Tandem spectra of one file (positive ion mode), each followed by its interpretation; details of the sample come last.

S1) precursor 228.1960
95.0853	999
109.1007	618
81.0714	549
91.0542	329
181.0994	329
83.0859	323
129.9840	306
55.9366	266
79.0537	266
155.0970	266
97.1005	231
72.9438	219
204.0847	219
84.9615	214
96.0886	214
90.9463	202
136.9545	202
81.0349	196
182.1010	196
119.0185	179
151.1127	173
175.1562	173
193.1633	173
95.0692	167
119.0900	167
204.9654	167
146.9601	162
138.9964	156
Ion C13H26NO2+, likely [M+NH4]+ of C13H22O2; structure open. Much of the strong signal is not assigned to this ion. Elutes at 8.9 min.

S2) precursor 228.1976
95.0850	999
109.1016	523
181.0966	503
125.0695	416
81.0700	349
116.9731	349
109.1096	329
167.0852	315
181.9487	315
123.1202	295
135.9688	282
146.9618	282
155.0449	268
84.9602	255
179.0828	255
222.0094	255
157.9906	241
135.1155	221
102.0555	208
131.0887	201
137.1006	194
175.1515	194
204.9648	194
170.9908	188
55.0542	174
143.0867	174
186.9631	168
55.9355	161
By mass alone: 109.1016 C8H13+, 102.0555 C4H8NO2+, 81.0700 C6H9+, 55.0542 C4H7+. No confident formula. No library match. Elutes at 9.0 min.

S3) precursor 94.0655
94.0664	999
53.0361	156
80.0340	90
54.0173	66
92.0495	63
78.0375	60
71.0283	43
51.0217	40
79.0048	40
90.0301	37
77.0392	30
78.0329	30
The ion is C6H8N+. A better scan would help confirm this. Elutes at 9.0 min.

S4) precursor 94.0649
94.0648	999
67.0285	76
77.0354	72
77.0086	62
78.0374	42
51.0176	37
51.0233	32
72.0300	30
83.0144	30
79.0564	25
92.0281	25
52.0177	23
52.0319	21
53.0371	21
Ion C6H8N+, likely [M+H]+ of C6H7N; structure open. Elutes at 9.0 min.

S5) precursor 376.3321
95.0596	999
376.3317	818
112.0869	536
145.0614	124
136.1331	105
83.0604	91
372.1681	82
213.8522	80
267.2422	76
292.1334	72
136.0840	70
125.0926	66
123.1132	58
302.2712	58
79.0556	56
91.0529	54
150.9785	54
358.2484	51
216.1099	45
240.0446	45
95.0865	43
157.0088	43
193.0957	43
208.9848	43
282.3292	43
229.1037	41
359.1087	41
[M+H]+ of C23H41N3O; a weak lead is histamine-C18:1, CCCCCCCCC=CCCCCCCCC(=O)NCCc1ncc[nH]1 or something close to it. Likely class: Fatty Acyls. Elutes at 9.0 min.
Annotated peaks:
- m/z 83.0604 C4H7N2+
- m/z 95.0596 C5H7N2+
- m/z 95.0865 C7H11+
- m/z 112.0869 C5H10N3+
- m/z 267.2422 C16H31N2O+ (loss of C7H11N)
- m/z 376.3317 precursor

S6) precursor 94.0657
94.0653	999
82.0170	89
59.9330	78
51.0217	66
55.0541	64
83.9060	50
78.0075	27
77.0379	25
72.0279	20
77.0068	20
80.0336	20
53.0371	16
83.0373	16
By mass alone: 77.0379 C6H5+. No confident formula. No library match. Elutes at 9.0 min.

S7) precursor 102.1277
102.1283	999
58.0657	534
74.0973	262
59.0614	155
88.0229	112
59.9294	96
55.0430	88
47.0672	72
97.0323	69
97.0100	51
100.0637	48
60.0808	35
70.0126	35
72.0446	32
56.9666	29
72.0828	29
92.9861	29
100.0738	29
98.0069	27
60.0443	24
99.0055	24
[M+H]+ of C6H15N; best candidate, uncertain: Triethylamine, CCN(CC)CC. Likely class: Organonitrogen compounds. A better scan would help confirm this. Elutes at 9.0 min.
Ranked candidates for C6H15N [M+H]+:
- Triethylamine, CCN(CC)CC, p=61%
- not listed, p=39%
Annotated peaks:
- m/z 58.0657 C3H8N+ (loss of C3H8)
- m/z 60.0808 C3H10N+ (loss of C3H6)
- m/z 74.0973 C4H12N+ (loss of C2H4)
- m/z 102.1283 precursor

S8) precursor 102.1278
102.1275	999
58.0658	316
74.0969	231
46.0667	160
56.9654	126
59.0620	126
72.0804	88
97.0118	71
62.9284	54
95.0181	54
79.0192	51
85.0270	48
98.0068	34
[M+H]+ of C6H15N; best candidate, uncertain: Triethylamine, CCN(CC)CC. Elutes at 9.1 min.

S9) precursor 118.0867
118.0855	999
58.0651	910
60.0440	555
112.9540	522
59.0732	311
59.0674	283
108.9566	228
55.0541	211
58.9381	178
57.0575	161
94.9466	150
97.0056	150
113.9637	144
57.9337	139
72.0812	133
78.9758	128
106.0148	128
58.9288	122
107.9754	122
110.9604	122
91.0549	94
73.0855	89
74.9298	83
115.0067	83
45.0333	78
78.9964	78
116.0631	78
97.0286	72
The ion is C5H12NO2+. A better scan would help confirm this. Elutes at 9.1 min.

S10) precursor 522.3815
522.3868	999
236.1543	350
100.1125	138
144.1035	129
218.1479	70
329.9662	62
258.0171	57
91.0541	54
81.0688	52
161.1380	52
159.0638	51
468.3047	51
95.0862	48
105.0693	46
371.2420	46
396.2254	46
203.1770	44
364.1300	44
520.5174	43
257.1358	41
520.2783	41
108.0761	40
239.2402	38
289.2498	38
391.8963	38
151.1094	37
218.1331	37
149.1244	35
By mass alone: 105.0693 C8H9+, 100.1125 C6H14N+, 95.0862 C7H11+, 91.0541 C7H7+. No confident formula. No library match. Elutes at 9.1 min.

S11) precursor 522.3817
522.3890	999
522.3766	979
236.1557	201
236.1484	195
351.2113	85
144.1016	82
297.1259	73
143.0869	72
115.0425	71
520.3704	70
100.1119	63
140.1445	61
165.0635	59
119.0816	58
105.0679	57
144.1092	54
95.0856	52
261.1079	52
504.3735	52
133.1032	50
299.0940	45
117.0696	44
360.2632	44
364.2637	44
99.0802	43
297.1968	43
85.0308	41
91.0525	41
Losses from the precursor: H2O to 504.3735. By mass alone: 119.0816 C4H11N2O2+, 117.0696 C9H9+, 100.1119 C6H14N+, 95.0856 C7H11+. No confident formula. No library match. Elutes at 9.1 min.

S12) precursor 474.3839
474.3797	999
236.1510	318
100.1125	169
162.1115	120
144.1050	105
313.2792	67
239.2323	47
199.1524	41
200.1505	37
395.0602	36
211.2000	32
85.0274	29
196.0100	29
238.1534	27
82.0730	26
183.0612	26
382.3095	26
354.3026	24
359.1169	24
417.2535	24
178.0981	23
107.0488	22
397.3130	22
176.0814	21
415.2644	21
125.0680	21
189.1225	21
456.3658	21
By mass alone: 100.1125 C6H14N+. No confident formula. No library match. Elutes at 9.1 min.

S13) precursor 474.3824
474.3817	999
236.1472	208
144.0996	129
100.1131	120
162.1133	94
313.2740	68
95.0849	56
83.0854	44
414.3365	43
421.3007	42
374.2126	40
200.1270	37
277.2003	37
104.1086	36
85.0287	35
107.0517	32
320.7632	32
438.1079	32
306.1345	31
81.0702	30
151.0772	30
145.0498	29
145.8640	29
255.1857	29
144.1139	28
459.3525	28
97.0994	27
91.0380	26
By mass alone: 162.1133 C7H16NO3+, 95.0849 C7H11+, 85.0287 C4H5O2+, 83.0854 C6H11+, 81.0702 C6H9+. No confident formula. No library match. Elutes at 9.2 min.

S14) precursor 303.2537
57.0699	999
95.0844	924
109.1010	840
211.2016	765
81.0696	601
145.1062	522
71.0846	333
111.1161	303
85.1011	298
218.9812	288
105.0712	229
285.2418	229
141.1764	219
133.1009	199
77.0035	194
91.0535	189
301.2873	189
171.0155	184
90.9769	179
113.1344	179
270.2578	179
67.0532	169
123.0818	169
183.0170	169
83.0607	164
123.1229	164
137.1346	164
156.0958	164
A weak lead: MG 14:0, C17H34O4, [M+H]+. Elutes at 9.2 min.

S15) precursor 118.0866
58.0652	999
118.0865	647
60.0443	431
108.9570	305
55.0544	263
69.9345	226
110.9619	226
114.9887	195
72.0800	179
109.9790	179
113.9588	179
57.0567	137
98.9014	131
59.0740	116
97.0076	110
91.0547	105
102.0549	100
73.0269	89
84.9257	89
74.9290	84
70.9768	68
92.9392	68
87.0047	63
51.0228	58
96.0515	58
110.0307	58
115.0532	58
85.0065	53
Tentative composition C5H12NO2+. Elutes at 9.2 min.
Annotated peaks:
- m/z 51.0228 C4H3+ (loss of CH9NO2)
- m/z 55.0544 C4H7+ (loss of CH5NO2)
- m/z 58.0652 C3H8N+ (loss of C2H4O2)
- m/z 60.0443 C2H6NO+ (loss of C3H6O)
- m/z 72.0800 C4H10N+ (loss of CH2O2)
- m/z 102.0549 C4H8NO2+ (loss of CH4)
- m/z 118.0865 precursor

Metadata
Species: Dictyotales
Instrument: UHPLC-ESI-MS qTof
Preparation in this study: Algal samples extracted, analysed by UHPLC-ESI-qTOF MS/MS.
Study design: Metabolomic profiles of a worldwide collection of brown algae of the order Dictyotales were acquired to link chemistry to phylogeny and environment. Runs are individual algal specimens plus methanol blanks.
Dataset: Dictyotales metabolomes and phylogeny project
Tags: Dictyotales, Biogeography, Chemotaxonomy, Phylogeny
